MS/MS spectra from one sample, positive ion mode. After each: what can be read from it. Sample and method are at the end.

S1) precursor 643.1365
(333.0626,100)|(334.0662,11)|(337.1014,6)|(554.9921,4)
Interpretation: Tentative composition C24H28N8NaO8S2+. (p = 0.79). RT = 233 s

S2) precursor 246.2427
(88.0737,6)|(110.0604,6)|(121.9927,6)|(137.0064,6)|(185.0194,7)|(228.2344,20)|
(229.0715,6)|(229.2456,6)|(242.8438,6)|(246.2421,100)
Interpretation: Tentative composition C14H32NO2+. RT = 274 s

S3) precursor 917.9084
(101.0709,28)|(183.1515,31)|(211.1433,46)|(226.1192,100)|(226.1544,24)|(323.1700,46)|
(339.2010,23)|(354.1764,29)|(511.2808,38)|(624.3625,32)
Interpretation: Low-mass fragments fit 101.0709 C4H9N2O+. RT = 298 s

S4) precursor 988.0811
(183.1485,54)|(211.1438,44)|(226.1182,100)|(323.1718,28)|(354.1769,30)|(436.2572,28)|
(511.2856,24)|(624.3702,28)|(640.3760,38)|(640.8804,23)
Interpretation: Unknown. RT = 302 s

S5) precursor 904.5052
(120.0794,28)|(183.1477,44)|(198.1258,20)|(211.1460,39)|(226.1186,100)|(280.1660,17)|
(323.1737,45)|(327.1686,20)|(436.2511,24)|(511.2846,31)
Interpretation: Not annotated. RT = 303 s

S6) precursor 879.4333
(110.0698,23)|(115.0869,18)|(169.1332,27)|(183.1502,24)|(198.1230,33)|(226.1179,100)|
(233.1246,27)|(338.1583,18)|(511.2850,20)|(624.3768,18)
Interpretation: Low-mass fragments fit 115.0869 C5H11N2O+. RT = 305 s

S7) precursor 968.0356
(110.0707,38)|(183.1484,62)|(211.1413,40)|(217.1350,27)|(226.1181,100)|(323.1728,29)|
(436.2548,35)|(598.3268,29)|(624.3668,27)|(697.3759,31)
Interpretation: Low-mass fragments fit 110.0707 C5H8N3+. Possible markers: 110.0707 (histidine immonium). RT = 306 s

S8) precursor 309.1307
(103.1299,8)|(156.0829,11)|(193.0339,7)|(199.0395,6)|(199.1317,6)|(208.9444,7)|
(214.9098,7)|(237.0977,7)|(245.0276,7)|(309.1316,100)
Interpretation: Tentative composition C14H22NaO6+. Another ion of the same compound would help confirm this. RT = 308 s

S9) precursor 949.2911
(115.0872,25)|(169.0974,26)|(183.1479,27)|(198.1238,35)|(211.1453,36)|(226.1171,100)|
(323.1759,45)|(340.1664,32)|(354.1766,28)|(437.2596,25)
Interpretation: Low-mass fragments fit 115.0872 C5H11N2O+. RT = 308 s

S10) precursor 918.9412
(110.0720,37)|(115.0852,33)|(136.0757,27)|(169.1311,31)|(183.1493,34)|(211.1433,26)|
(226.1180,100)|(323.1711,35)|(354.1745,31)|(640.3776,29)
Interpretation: Low-mass fragments fit 136.0757 C8H10NO+. Possible markers: 136.0757 (tyrosine immonium). RT = 321 s

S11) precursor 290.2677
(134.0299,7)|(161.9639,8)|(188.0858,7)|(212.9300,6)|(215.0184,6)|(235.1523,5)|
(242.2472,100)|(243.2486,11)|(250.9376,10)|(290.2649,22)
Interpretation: Tentative composition C16H36NO3+. This scan alone may not settle the call. (p = 0.84). RT = 324 s.
Peaks: 242.2472 C15H32NO+

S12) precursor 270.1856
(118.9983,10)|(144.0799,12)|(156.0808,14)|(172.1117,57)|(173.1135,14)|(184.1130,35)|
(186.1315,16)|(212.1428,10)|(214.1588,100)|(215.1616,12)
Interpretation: Ion C18H24NO+, likely [M+H]+ of C18H23NO; structure open. (p = 0.85). RT = 424 s.
Peaks: 214.1588 C15H20N+; 212.1428 C15H18N+; 184.1130 C13H14N+; 172.1117 C12H14N+; 156.0808 C11H10N+; 144.0799 C10H10N+

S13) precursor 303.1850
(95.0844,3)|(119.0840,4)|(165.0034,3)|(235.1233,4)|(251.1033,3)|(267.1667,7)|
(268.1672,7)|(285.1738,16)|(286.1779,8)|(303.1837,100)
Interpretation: Neutral losses: H2O to 285.1738, C5H8 to 235.1233. RT = 464 s

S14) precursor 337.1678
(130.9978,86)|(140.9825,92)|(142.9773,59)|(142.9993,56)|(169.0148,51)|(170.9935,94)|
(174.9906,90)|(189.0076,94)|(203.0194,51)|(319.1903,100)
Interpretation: Reads as metal adduct ion. This scan alone may not settle the call. (p = 0.68). RT = 486 s

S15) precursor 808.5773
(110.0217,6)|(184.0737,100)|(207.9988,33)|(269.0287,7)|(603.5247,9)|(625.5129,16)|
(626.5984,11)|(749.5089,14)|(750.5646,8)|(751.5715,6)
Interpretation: Tentative composition C44H84NNaO8P+. This scan alone may not settle the call. (p = 0.71). RT = 508 s.
Peaks: 749.5089 C41H75NaO8P+; 207.9988 C3H8NNaO6P+; 110.0217 C3H5NNaO2+

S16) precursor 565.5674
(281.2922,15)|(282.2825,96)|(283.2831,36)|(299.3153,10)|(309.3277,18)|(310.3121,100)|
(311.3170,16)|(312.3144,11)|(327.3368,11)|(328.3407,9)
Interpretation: Ion C36H73N2O2+, likely [M+H]+ of C36H72N2O2; structure open. RT = 547 s

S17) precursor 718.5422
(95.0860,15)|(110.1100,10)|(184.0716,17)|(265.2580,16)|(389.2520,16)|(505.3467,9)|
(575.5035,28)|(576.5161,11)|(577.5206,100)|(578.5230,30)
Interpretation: The ion is C39H77NO8P+. Class: Glycerophospholipids. This scan alone may not settle the call. (p = 0.95). RT = 552 s.
Peaks: 577.5206 C37H69O4+; 575.5035 C37H67O4+; 95.0860 C7H11+

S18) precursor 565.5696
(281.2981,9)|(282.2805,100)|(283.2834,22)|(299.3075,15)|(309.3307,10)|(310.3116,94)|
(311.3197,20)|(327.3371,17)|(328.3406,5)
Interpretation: Tentative composition C36H73N2O2+. This spectrum alone may not be enough to confirm it. (p = 0.53). RT = 577 s.
Peaks: 327.3371 C20H43N2O+; 310.3116 C20H40NO+; 282.2805 C18H36NO+
Candidates for C36H72N2O2 [M+H]+, with the chance of each: N-[2-(hexadecanoylamino)ethyl]octadecanamide, CCCCCCCCCCCCCCCCCC(=O)NCCNC(=O)CCCCCCCCCCCCCCC: 7%; CCCCCCCCCCCCCCCC(=O)NCCN(CC)C(=O)CCCCCCCCCCCCCCC (in silico): 3%; other: 90%

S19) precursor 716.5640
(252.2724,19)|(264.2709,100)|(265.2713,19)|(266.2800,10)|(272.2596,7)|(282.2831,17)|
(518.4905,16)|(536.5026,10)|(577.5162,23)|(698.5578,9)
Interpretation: The ion is C40H78NO9+. This scan alone may not settle the call. RT = 584 s

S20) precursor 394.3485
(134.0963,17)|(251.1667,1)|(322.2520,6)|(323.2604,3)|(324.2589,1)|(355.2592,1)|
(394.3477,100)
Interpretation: Tentatively DODPA, CC(C)(C)CC(C)(C)c1ccc(Nc2ccc(C(C)(C)CC(C)(C)C)cc2)cc1 (C28H43N, [M+H]+). Class: Benzene and substituted derivatives. (p = 0.70). RT = 595 s.
Peaks: 394.3477 precursor; 323.2604 C23H33N+•; 322.2520 C23H32N+; 134.0963 C9H12N+
Candidates for C28H43N [M+H]+, with the chance of each: DODPA, CC(C)(C)CC(C)(C)c1ccc(Nc2ccc(C(C)(C)CC(C)(C)C)cc2)cc1: 70%; CCCCCC(C)(C)c1ccc(Nc2ccc(C(C)(C)CCCCC)cc2)cc1: 12%; CCC(C)(C)C(C)(C)c1ccc(Nc2ccc(C(C)(C)C(C)(C)CC)cc2)cc1: 4%; other: 14%

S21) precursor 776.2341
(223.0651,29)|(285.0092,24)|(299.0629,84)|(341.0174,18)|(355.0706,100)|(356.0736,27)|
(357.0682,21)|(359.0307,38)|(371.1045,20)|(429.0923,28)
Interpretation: Reads as siloxane background ion. (p = 0.95). RT = 598 s

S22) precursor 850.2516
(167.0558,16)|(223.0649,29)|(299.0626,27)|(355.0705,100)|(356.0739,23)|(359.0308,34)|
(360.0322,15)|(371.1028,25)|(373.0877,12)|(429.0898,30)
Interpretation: Reads as siloxane background ion. (p = 0.95). RT = 623 s

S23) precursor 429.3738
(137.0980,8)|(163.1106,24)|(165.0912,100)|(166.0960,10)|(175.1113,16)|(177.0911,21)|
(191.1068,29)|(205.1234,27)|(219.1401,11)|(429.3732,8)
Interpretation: The ion is C29H49O2+. This scan alone may not settle the call. (p = 0.97). RT = 631 s.
Peaks: 429.3732 precursor; 205.1234 C13H17O2+; 191.1068 C12H15O2+; 177.0911 C11H13O2+; 175.1113 C12H15O+; 165.0912 C10H13O2+

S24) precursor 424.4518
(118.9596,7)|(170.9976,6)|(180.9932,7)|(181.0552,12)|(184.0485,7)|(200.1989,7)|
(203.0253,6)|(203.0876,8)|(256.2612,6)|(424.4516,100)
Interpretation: The ion is C28H58NO+. This scan alone may not settle the call. RT = 646 s

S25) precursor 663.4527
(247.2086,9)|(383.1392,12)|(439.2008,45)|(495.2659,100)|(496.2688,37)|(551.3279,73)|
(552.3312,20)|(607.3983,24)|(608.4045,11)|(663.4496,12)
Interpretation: [M+H]+ of C42H63O4P, probably Tris(2,4-di-tert-butylphenyl)phosphate, CC(C)(C)c1ccc(OP(=O)(Oc2ccc(C(C)(C)C)cc2C(C)(C)C)Oc2ccc(C(C)(C)C)cc2C(C)(C)C)c(C(C)(C)C)c1. Class: Organic phosphoric acids and derivatives. (p = 0.81). RT = 668 s.
Peaks: 663.4496 precursor; 551.3279 C34H48O4P+; 495.2659 C30H40O4P+; 383.1392 C22H24O4P+
Candidates for C42H63O4P [M+H]+, with the chance of each: Tris(2,4-di-tert-butylphenyl)phosphate, CC(C)(C)c1ccc(OP(=O)(Oc2ccc(C(C)(C)C)cc2C(C)(C)C)Oc2ccc(C(C)(C)C)cc2C(C)(C)C)c(C(C)(C)C)c1: 81%; other: 19%

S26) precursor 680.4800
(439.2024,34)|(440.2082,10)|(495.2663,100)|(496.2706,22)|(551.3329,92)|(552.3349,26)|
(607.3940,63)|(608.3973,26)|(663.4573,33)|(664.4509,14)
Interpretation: [M+NH4]+ of C42H63O4P, probably Tris(2,4-di-tert-butylphenyl)phosphate, CC(C)(C)c1ccc(OP(=O)(Oc2ccc(C(C)(C)C)cc2C(C)(C)C)Oc2ccc(C(C)(C)C)cc2C(C)(C)C)c(C(C)(C)C)c1. Class: Organic phosphoric acids and derivatives. (p = 0.84). RT = 668 s.
Peaks: 664.4509 C41H63NO4P+; 607.3940 C38H56O4P+; 495.2663 C30H40O4P+; 439.2024 C26H32O4P+
Candidates for C42H63O4P [M+NH4]+, with the chance of each: Tris(2,4-di-tert-butylphenyl)phosphate, CC(C)(C)c1ccc(OP(=O)(Oc2ccc(C(C)(C)C)cc2C(C)(C)C)Oc2ccc(C(C)(C)C)cc2C(C)(C)C)c(C(C)(C)C)c1: 84%; other: 16%

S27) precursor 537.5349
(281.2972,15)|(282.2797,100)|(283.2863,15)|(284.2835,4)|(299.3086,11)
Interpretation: [M+H]+ of C34H68N2O2; a weak lead is N-[2-(hexadecanoylamino)ethyl]hexadecanamide, CCCCCCCCCCCCCCCC(=O)NCCNC(=O)CCCCCCCCCCCCCCC or something close to it. Class: Fatty Acyls. (p = 0.68). RT = 676 s.
Peaks: 282.2797 C18H36NO+
Candidates for C34H68N2O2 [M+H]+, with the chance of each: N-[2-(hexadecanoylamino)ethyl]hexadecanamide, CCCCCCCCCCCCCCCC(=O)NCCNC(=O)CCCCCCCCCCCCCCC: 68%; other: 32%

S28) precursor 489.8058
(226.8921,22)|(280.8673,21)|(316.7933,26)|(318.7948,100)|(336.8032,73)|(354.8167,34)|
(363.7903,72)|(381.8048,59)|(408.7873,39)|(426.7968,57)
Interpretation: Reads as inorganic or metal-containing ion. (p = 0.80). RT = 725 s

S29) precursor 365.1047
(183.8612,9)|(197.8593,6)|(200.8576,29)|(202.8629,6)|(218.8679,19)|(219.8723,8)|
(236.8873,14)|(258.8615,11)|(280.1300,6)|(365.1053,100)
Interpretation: Tentative composition C12H22NaO11+. This scan alone may not settle the call. RT = 728 s

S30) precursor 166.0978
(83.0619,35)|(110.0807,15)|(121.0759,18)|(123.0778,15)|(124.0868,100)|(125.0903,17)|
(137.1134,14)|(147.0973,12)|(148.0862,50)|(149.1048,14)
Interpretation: Tentative composition C8H12N3O+. (p = 0.59). RT = 728 s.
Peaks: 148.0862 C8H10N3+; 124.0868 C6H10N3+; 121.0759 C7H9N2+

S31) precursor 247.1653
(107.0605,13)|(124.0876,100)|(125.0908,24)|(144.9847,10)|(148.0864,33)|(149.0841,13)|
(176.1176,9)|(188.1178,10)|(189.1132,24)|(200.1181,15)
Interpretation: The ion is C12H19N6+. This scan alone may not settle the call. (p = 0.95). RT = 729 s.
Peaks: 189.1132 C10H13N4+; 188.1178 C11H14N3+; 176.1176 C10H14N3+; 148.0864 C8H10N3+; 124.0876 C6H10N3+; 107.0605 C6H7N2+

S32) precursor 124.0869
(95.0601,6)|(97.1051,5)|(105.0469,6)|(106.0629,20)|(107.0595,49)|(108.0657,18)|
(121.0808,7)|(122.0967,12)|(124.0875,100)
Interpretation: Ion C6H10N3+, likely [M+H]+ of C6H9N3; structure open. RT = 730 s

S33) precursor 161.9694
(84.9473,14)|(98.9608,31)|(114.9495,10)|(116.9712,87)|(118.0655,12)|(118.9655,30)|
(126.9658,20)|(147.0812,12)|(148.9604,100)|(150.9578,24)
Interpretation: Reads as inorganic or metal-containing ion. (p = 0.80). RT = 732 s

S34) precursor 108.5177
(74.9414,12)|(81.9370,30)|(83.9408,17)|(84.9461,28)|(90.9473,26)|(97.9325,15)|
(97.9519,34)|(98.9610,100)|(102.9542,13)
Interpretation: Reads as inorganic or metal-containing ion. (p = 0.80). RT = 732 s

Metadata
Organism or sample type: Homo sapiens
Acquired on: maXis
Extract: methanol-water (4:1)
Clinical group: healthy
Method: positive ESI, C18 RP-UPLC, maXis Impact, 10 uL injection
Material: breast milk
Tags: breast milk, GNPS, SEED CMI
